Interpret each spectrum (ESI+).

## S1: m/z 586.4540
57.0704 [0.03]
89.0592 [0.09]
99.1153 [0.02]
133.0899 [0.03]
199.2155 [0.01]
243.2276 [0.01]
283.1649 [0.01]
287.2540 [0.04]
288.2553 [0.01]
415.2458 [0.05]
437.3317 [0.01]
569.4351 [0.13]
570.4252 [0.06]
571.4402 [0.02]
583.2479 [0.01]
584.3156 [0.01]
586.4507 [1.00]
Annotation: The ion is C29H64NO10+. A better scan would help confirm this. tR 147 s.

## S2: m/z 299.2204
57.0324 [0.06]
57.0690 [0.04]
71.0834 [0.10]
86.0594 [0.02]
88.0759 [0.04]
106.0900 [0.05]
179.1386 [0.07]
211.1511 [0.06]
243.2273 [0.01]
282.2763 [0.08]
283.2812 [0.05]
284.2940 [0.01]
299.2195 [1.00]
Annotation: Fragments with one fitting formula: 88.0759 C4H10NO+, 86.0594 C4H8NO+, 57.0690 C4H9+, 57.0324 C3H5O+. tR 136 s.

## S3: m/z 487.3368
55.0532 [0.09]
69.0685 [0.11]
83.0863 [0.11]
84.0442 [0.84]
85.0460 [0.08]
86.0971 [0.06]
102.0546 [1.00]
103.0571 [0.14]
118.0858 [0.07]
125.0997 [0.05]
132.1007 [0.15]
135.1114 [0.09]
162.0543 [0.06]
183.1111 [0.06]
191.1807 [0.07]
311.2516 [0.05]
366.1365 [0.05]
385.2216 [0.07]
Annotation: Ion formula probably C25H47N2O7+. Likely class: Carboxylic acids and derivatives. tR 133 s.
Assigned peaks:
- 385.2216 C20H33O7+
- 191.1807 C14H23+
- 183.1111 C9H15N2O2+
- 162.0543 C9H8NO2+
- 135.1114 C5H15N2O2+
- 132.1007 C6H14NO2+
- 118.0858 C5H12NO2+
- 102.0546 C4H8NO2+
- 86.0971 C5H12N+
- 84.0442 C4H6NO+
- 83.0863 C6H11+
- 69.0685 C5H9+
- 55.0532 C4H7+

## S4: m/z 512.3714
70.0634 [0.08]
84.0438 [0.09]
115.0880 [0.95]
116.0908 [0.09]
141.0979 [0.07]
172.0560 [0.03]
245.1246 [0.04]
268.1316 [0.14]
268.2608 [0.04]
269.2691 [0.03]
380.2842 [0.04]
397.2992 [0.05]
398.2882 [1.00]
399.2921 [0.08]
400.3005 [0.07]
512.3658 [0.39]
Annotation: Likely formula C27H49N3O6 ([M+H]+, ion C27H50N3O6+). Likely class: Carboxylic acids and derivatives. A better scan would help confirm this. tR 136 s.
Assigned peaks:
- 512.3658 precursor
- 400.3005 C22H42NO5+
- 398.2882 C22H40NO5+
- 268.1316 C17H18NO2+
- 84.0438 C4H6NO+
- 70.0634 C4H8N+

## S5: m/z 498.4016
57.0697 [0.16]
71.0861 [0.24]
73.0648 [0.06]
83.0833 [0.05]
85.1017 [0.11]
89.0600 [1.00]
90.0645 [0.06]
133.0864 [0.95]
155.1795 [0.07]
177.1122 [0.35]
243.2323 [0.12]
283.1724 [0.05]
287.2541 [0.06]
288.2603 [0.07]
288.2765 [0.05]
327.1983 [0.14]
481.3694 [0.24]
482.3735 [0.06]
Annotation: [M+NH4]+ of C25H52O8; a weak lead is CCCCCCCCCCCOCCOCCOCCOCCOCCOCCOCCO or something close to it. Likely class: Organooxygen compounds. tR 148 s.
Assigned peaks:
- 481.3694 C25H53O8+ (loss of NH3)
- 327.1983 C14H31O8+
- 283.1724 C12H27O7+
- 243.2323 C15H31O2+
- 177.1122 C8H17O4+
- 155.1795 C11H23+
- 133.0864 C6H13O3+
- 89.0600 C4H9O2+
- 85.1017 C6H13+
- 73.0648 C4H9O+
- 71.0861 C5H11+
- 57.0697 C4H9+
Candidates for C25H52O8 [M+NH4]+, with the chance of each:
- 53% CCCCCCCCCCCOCCOCCOCCOCCOCCOCCOCCO
- 47% other

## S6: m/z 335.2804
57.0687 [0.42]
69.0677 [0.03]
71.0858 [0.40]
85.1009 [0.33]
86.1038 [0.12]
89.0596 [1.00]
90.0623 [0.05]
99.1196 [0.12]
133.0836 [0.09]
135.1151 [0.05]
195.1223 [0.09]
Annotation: [M+H]+ of C18H38O5; a weak lead is 2-[2-[2-(2-decoxyethoxy)ethoxy]ethoxy]ethanol, CCCCCCCCCCOCCOCCOCCOCCO or something close to it. Likely class: Organooxygen compounds. tR 143 s.
Assigned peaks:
- 195.1223 C8H19O5+
- 135.1151 C10H15+
- 85.1009 C6H13+
- 71.0858 C5H11+
- 57.0687 C4H9+
Candidates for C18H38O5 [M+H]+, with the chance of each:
- 68% 2-[2-[2-(2-decoxyethoxy)ethoxy]ethoxy]ethanol, CCCCCCCCCCOCCOCCOCCOCCO
- 32% other

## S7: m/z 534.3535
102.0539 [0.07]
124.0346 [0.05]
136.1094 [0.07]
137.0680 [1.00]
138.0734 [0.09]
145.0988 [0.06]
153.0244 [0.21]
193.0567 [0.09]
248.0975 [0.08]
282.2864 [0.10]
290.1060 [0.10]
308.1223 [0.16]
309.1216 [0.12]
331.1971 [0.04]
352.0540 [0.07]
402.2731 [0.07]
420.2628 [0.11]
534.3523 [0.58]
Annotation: Likely formula C27H49N3O6 ([M+Na]+, ion C27H49N3NaO6+). Likely class: Carboxylic acids and derivatives. This ion alone may not settle the call. tR 136 s.
Assigned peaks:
- 308.1223 C12H19N3NaO5+
- 193.0567 C7H10N2NaO3+
- 137.0680 C5H10N2NaO+
- 136.1094 C7H15NNa+
- 102.0539 C4H8NO2+

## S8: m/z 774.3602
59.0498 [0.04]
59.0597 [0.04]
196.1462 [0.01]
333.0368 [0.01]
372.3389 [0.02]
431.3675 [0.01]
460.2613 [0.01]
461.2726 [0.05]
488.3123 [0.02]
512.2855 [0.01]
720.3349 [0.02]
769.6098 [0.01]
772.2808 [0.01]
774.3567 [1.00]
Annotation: Fragments with one fitting formula: 59.0597 C2H7N2+, 59.0498 C3H7O+. tR 139 s.

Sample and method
Source: Antarctic bacteria
Mass spectrometer: Agilent QTOF
Study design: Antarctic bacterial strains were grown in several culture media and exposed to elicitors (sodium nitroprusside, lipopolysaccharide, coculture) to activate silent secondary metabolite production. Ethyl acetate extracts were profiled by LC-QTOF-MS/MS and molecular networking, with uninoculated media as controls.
Treatment: untreated control
Medium: M1
Dataset: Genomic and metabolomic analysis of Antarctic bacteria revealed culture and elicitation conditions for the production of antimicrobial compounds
Keywords: Metabolome, Antarctic, Bacteria
